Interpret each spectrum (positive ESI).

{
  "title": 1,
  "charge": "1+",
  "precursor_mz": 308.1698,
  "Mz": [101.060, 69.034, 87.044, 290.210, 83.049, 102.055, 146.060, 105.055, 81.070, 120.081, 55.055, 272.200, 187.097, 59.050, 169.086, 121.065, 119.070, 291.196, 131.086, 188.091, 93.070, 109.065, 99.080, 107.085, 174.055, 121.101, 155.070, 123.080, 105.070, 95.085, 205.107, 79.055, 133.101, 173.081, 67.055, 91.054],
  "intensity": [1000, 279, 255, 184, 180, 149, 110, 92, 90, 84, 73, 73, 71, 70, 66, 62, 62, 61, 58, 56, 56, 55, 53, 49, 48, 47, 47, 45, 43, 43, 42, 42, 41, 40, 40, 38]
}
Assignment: Likely formula C13H22O7 ([M+NH4]+, ion C13H26NO7+). A better scan would help confirm this. (p = 0.91). Observed at 2.5 min.
Assigned peaks: 55.055 C4H7+; 59.050 C3H7O+; 69.034 C4H5O+; 79.055 C6H7+; 81.070 C6H9+; 83.049 C5H7O+; 87.044 C4H7O2+; 93.070 C7H9+; 95.085 C7H11+; 99.080 C6H11O+; 101.060 C5H9O2+; 105.055 C4H9O3+; 105.070 C8H9+; 107.085 C8H11+; 109.065 C7H9O+; 119.070 C5H11O3+; 121.065 C8H9O+; 121.101 C9H13+; 123.080 C8H11O+; 131.086 C10H11+; 133.101 C10H13+; 155.070 C8H11O3+; 169.086 C9H13O3+; 173.081 C8H13O4+; 187.097 C9H15O4+; 188.091 C8H14NO4+; 205.107 C9H17O5+
Ranked candidates for C13H22O7 [M+NH4]+: 10% COC(=O)CC(C)OC(=O)CC(C)OC(=O)CC(C)O; 90% other

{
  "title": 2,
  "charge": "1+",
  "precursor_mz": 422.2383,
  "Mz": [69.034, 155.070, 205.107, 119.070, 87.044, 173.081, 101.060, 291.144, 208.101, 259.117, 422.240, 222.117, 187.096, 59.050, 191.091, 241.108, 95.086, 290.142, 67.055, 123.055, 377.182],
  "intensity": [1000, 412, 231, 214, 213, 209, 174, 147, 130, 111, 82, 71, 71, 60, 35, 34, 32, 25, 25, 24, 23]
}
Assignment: Best ion formula, uncertain: C19H36NO9+. (p = 0.51). Observed at 3.1 min.
Assigned peaks: 59.050 C3H7O+; 69.034 C4H5O+; 87.044 C4H7O2+; 101.060 C5H9O2+; 119.070 C5H11O3+; 155.070 C8H11O3+; 173.081 C8H13O4+; 187.096 C9H15O4+; 205.107 C9H17O5+; 259.117 C12H19O6+; 291.144 C13H23O7+; 422.240 C19H36NO9+ (precursor)

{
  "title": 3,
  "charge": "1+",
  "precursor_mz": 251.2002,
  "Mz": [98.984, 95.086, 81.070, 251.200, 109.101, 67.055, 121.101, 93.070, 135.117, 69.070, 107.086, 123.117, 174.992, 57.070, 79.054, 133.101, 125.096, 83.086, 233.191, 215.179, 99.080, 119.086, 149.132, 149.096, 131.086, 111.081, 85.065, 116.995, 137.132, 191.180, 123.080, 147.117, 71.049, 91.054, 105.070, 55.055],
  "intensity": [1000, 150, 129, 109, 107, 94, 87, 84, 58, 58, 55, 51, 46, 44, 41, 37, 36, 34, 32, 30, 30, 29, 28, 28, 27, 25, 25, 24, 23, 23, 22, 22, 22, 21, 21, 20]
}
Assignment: Composition C16H27O2+; not identified further. Much of the strong signal is not assigned to this ion. Observed at 3.7 min.

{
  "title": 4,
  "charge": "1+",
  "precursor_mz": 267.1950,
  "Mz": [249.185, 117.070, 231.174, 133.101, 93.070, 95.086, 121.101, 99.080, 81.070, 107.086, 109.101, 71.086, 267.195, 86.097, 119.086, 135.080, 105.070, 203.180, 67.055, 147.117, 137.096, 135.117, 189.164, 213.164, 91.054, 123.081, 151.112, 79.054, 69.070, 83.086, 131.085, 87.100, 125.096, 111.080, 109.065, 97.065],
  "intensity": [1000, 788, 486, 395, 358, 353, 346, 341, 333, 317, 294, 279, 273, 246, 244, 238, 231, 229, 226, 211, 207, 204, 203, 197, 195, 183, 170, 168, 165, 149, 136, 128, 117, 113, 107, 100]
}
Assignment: Neutral losses: H2O to 249.185, 2 H2O to 231.174, 3 H2O to 213.164, CH2O2 + H2O to 203.180. By mass alone: 147.117 C11H15+, 135.117 C10H15+, 133.101 C10H13+, 121.101 C9H13+, 119.086 C9H11+, 109.101 C8H13+, 107.086 C8H11+, 105.070 C8H9+, 95.086 C7H11+, 93.070 C7H9+, 91.054 C7H7+, 86.097 C5H12N+, 83.086 C6H11+, 81.070 C6H9+, 79.054 C6H7+, 71.086 C5H11+, 69.070 C5H9+, 67.055 C5H7+. Possible markers: 91.054 (benzyl or tropylium), 86.097 (leucine or isoleucine immonium). Observed at 3.1 min.

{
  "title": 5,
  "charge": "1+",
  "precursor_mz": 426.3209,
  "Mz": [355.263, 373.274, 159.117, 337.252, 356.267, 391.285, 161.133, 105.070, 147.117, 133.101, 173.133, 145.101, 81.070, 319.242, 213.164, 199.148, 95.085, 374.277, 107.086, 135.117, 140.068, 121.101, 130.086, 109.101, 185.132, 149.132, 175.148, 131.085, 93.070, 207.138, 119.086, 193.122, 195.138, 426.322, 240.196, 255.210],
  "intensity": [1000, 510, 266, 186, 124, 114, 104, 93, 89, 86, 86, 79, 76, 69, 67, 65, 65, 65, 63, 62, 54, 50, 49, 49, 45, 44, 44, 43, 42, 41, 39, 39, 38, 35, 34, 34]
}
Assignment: [M+NH4]+ of C24H40O5, probably Muricholic acid, CC(CCC(=O)O)C1CCC2C3C(O)C(O)C4CC(O)CCC4(C)C3CCC12C. (p = 0.73). Observed at 3.3 min.
Assigned peaks: 81.070 C6H9+; 93.070 C7H9+; 95.085 C7H11+; 105.070 C8H9+; 107.086 C8H11+; 109.101 C8H13+; 121.101 C9H13+; 131.085 C10H11+; 133.101 C10H13+; 135.117 C10H15+; 145.101 C11H13+; 147.117 C11H15+; 149.132 C11H17+; 159.117 C12H15+; 161.133 C12H17+; 173.133 C13H17+; 175.148 C13H19+; 185.132 C14H17+; 199.148 C15H19+; 207.138 C13H19O2+; 213.164 C16H21+; 337.252 C24H33O+; 355.263 C24H35O2+; 373.274 C24H37O3+; 391.285 C24H39O4+; 426.322 C24H44NO5+ (precursor)
Ranked candidates for C24H40O5 [M+NH4]+: 73% Muricholic acid, CC(CCC(=O)O)C1CCC2C3C(O)C(O)C4CC(O)CCC4(C)C3CCC12C; 5% CC(CCC(=O)O)C1CCC2C3C(O)CC4CC(O)CCC4(C)C3C(O)CC12C; 22% other

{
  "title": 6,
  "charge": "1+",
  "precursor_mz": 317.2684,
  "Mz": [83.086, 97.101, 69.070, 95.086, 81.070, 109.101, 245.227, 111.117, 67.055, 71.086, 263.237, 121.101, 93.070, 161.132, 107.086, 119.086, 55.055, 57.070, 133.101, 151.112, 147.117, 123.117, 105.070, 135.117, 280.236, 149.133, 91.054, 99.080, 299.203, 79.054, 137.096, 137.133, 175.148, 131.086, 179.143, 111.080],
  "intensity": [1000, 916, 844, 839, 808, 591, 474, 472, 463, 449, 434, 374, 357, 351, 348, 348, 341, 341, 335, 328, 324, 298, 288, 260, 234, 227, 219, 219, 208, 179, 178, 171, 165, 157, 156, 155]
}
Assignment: [M+H]+ of C18H36O4; probably 9,10-Dihydroxystearic acid, CCCCCCCCC(O)C(O)CCCCCCCC(=O)O or a near isomer. (p = 0.83). Observed at 3.8 min.
Assigned peaks: 55.055 C4H7+; 57.070 C4H9+; 67.055 C5H7+; 69.070 C5H9+; 71.086 C5H11+; 79.054 C6H7+; 81.070 C6H9+; 83.086 C6H11+; 91.054 C7H7+; 93.070 C7H9+; 95.086 C7H11+; 97.101 C7H13+; 99.080 C6H11O+; 105.070 C8H9+; 107.086 C8H11+; 109.101 C8H13+; 111.080 C7H11O+; 111.117 C8H15+; 119.086 C9H11+; 121.101 C9H13+; 123.117 C9H15+; 131.086 C10H11+; 133.101 C10H13+; 135.117 C10H15+; 137.096 C9H13O+; 137.133 C10H17+; 147.117 C11H15+; 149.133 C11H17+; 151.112 C10H15O+; 161.132 C12H17+; 245.227 C18H29+; 263.237 C18H31O+

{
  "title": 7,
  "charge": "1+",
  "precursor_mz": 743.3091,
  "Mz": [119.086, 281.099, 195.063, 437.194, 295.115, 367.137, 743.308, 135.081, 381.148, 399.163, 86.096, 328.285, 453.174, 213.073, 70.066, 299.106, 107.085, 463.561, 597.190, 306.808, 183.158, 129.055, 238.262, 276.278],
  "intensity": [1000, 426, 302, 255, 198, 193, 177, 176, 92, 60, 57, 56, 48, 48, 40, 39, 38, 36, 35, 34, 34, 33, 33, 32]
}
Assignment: Likely formula C33H52O17 ([M+Na]+, ion C33H52NaO17+). This ion alone may not settle the call. (p = 0.73). Observed at 3.9 min.
Assigned peaks: 119.086 C9H11+; 135.081 C9H11O+; 195.063 C8H12NaO4+; 213.073 C8H14NaO5+; 281.099 C12H18NaO6+; 295.115 C13H20NaO6+; 743.308 C33H52NaO17+ (precursor)

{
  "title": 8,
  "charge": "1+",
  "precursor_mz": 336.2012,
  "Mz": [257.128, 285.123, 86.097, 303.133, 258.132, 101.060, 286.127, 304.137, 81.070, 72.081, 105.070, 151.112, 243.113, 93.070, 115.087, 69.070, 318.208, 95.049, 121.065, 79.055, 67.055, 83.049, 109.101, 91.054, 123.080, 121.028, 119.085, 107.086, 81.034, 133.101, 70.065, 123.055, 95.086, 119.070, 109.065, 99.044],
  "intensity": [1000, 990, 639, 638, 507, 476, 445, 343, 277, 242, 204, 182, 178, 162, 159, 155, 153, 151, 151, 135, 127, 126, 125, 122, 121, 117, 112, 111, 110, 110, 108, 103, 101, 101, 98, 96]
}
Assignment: Composition C15H30NO7+; not identified further. A better scan would help confirm this. Observed at 2.5 min.

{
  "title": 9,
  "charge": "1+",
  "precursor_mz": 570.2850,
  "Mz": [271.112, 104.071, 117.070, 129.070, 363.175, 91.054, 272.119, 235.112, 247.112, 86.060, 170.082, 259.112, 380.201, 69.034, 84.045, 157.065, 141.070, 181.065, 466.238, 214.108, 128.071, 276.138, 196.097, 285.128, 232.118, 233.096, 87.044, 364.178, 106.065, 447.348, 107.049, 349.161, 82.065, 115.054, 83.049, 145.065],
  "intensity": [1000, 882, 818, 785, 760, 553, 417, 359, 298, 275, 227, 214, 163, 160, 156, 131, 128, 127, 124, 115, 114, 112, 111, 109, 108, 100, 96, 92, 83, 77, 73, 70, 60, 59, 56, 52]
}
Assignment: Tentative formulas, best first: C35H40NO6+, score 0.22. By mass alone: 170.082 C8H12NO3+, 141.070 C11H9+, 129.070 C10H9+, 117.070 C9H9+, 115.054 C9H7+, 106.065 C7H8N+, 104.071 C4H10NO2+, 91.054 C7H7+, 87.044 C4H7O2+, 86.060 C4H8NO+, 84.045 C4H6NO+, 82.065 C5H8N+, 69.034 C4H5O+. Possible markers: 91.054 (benzyl or tropylium), 84.045 (glutamate or glutamine fragment). Observed at 3.7 min.

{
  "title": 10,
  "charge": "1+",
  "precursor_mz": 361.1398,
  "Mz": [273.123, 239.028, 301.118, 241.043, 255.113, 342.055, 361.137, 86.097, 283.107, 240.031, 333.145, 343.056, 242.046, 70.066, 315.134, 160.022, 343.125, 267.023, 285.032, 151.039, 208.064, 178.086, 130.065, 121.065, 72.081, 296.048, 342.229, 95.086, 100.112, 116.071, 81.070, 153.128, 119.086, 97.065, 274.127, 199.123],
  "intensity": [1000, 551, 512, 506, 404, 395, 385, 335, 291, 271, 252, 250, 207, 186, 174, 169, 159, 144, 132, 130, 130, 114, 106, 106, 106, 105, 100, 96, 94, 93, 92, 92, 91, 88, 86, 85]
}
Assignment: Likely formula C18H20N2O6 ([M+H]+, ion C18H21N2O6+). A better scan would help confirm this. (p = 0.74). Observed at 2.4 min.
Assigned peaks: 70.066 C4H8N+; 72.081 C4H10N+; 81.070 C6H9+; 86.097 C5H12N+; 95.086 C7H11+; 97.065 C6H9O+; 100.112 C6H14N+; 116.071 C5H10NO2+; 119.086 C9H11+; 121.065 C8H9O+; 130.065 C9H8N+; 151.039 C8H7O3+; 153.128 C10H17O+; 178.086 C10H12NO2+; 199.123 C13H15N2+; 208.064 C13H8N2O+•; 255.113 C15H15N2O2+; 273.123 C15H17N2O3+; 283.107 C16H15N2O3+; 301.118 C16H17N2O4+; 315.134 C17H19N2O4+; 333.145 C17H21N2O5+; 361.137 C18H21N2O6+ (precursor)

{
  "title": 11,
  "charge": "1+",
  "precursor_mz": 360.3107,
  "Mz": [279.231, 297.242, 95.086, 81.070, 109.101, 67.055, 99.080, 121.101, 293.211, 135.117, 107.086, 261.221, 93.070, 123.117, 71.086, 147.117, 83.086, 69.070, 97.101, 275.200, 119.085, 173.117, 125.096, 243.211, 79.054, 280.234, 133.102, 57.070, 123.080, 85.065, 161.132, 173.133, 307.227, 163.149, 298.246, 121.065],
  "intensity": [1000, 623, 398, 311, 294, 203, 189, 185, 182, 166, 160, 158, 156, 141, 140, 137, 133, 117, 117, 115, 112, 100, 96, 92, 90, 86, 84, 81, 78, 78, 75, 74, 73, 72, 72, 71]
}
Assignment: Likely formula C20H38O4 ([M+NH4]+, ion C20H42NO4+). (p = 0.88). Observed at 3.9 min.
Assigned peaks: 57.070 C4H9+; 67.055 C5H7+; 69.070 C5H9+; 71.086 C5H11+; 79.054 C6H7+; 81.070 C6H9+; 83.086 C6H11+; 85.065 C5H9O+; 93.070 C7H9+; 95.086 C7H11+; 97.101 C7H13+; 99.080 C6H11O+; 107.086 C8H11+; 109.101 C8H13+; 119.085 C9H11+; 121.065 C8H9O+; 121.101 C9H13+; 123.080 C8H11O+; 123.117 C9H15+; 125.096 C8H13O+; 133.102 C10H13+; 135.117 C10H15+; 147.117 C11H15+; 161.132 C12H17+; 163.149 C12H19+; 173.117 C9H17O3+; 173.133 C13H17+; 243.211 C18H27+; 261.221 C18H29O+; 279.231 C18H31O2+; 297.242 C18H33O3+

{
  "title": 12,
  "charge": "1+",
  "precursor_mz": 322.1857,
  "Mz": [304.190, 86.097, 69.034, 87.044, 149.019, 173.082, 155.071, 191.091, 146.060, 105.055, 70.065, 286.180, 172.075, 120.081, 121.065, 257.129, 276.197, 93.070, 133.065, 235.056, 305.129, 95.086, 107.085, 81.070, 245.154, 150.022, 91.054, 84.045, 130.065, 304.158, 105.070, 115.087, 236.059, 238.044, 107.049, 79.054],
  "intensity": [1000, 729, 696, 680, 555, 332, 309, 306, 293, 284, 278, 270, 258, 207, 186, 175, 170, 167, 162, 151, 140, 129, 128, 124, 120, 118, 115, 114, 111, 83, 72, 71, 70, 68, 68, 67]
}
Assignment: Best ion formula, uncertain: C14H28NO7+. A better scan would help confirm this. (p = 0.79). Observed at 2.2 min.
Assigned peaks: 69.034 C4H5O+; 70.065 C4H8N+; 79.054 C6H7+; 81.070 C6H9+; 84.045 C4H6NO+; 86.097 C5H12N+; 87.044 C4H7O2+; 91.054 C7H7+; 93.070 C7H9+; 95.086 C7H11+; 105.055 C4H9O3+; 105.070 C8H9+; 107.049 C7H7O+; 107.085 C8H11+; 120.081 C8H10N+; 121.065 C8H9O+; 130.065 C9H8N+; 133.065 C9H9O+; 146.060 C9H8NO+; 155.071 C8H11O3+; 172.075 C11H10NO+; 173.082 C8H13O4+; 191.091 C8H15O5+

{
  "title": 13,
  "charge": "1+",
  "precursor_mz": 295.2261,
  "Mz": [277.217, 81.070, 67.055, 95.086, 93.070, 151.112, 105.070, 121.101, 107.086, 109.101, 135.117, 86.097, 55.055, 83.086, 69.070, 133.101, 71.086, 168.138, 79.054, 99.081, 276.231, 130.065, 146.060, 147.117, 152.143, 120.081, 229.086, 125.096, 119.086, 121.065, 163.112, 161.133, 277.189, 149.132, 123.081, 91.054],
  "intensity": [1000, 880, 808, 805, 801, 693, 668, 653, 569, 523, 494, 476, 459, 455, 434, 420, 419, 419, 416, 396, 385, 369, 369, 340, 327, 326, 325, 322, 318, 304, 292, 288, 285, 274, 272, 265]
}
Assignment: Neutral losses: H2O to 277.217. By mass alone: 161.133 C12H17+, 149.132 C11H17+, 147.117 C11H15+, 135.117 C10H15+, 133.101 C10H13+, 123.081 C8H11O+, 121.101 C9H13+, 119.086 C9H11+, 109.101 C8H13+, 107.086 C8H11+, 105.070 C8H9+, 95.086 C7H11+, 93.070 C7H9+, 91.054 C7H7+, 86.097 C5H12N+, 83.086 C6H11+, 81.070 C6H9+, 79.054 C6H7+, 71.086 C5H11+, 69.070 C5H9+, 67.055 C5H7+, 55.055 C4H7+. Possible markers: 91.054 (benzyl or tropylium), 86.097 (leucine or isoleucine immonium). Observed at 2.8 min.

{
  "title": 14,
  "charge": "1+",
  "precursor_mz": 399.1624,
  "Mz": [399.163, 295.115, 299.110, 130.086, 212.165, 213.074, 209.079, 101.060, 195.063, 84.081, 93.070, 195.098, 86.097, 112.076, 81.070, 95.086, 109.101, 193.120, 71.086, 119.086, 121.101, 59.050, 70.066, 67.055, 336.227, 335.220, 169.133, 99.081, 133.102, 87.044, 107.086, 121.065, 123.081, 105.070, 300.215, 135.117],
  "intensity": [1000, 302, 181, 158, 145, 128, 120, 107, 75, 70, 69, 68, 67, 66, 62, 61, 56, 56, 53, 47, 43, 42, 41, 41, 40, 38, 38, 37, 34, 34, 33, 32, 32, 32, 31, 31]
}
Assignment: By mass alone: 135.117 C10H15+, 133.102 C10H13+, 130.086 C6H12NO2+, 121.101 C9H13+, 119.086 C9H11+, 109.101 C8H13+, 107.086 C8H11+, 105.070 C8H9+, 99.081 C6H11O+, 95.086 C7H11+, 93.070 C7H9+, 87.044 C4H7O2+, 86.097 C5H12N+, 84.081 C5H10N+, 81.070 C6H9+, 71.086 C5H11+, 70.066 C4H8N+, 67.055 C5H7+, 59.050 C3H7O+. Possible markers: 86.097 (leucine or isoleucine immonium), 84.081 (lysine or pipecolate immonium). Observed at 3.1 min.

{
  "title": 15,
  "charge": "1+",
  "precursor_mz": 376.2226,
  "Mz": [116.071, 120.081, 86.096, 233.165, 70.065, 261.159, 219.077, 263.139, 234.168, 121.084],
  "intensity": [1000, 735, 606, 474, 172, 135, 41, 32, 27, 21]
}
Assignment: Tentatively Leu-Phe-Pro, CC(C)CC(N)C(=O)NC(Cc1ccccc1)C(=O)N1CCCC1C(=O)O or a related isomer (C20H29N3O4, [M+H]+). (p = 0.52). Observed at 2.5 min.
Assigned peaks: 70.065 C4H8N+; 86.096 C5H12N+; 116.071 C5H10NO2+; 120.081 C8H10N+; 219.077 C11H11N2O3+; 233.165 C14H21N2O+; 261.159 C15H21N2O2+
Ranked candidates for C20H29N3O4 [M+H]+: 25% Leu-Phe-Pro, CC(C)CC(N)C(=O)NC(Cc1ccccc1)C(=O)N1CCCC1C(=O)O; 9% Ile-Phe-Pro, CCC(C)C(N)C(=O)NC(Cc1ccccc1)C(=O)N1CCCC1C(=O)O; 4% Phe-Leu-Pro, CC(C)CC(NC(=O)C(N)Cc1ccccc1)C(=O)N1CCCC1C(=O)O; 4% Phe-Ile-Pro, CCC(C)C(NC(=O)C(N)Cc1ccccc1)C(=O)N1CCCC1C(=O)O; 58% other

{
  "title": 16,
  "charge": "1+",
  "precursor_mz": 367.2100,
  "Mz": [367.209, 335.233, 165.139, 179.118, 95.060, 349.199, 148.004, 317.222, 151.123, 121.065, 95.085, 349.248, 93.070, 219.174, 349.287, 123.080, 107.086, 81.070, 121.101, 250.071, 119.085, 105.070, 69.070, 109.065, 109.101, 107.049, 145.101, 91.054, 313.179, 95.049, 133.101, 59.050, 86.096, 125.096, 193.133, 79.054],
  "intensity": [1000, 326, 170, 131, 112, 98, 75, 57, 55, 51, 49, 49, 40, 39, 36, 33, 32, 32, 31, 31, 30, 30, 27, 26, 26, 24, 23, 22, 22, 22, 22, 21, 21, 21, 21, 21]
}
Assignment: Composition C20H31O6+; not identified further. A better scan would help confirm this. Observed at 2.9 min.

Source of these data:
Source given for the study: environmental samples
Acquired on: Q Exactive
Preparation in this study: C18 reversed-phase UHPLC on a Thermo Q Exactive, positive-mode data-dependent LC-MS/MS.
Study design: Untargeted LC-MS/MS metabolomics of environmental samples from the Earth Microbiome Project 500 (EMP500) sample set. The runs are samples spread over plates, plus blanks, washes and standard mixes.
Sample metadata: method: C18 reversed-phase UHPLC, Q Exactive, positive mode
Project: EMP 500 Metabolomics
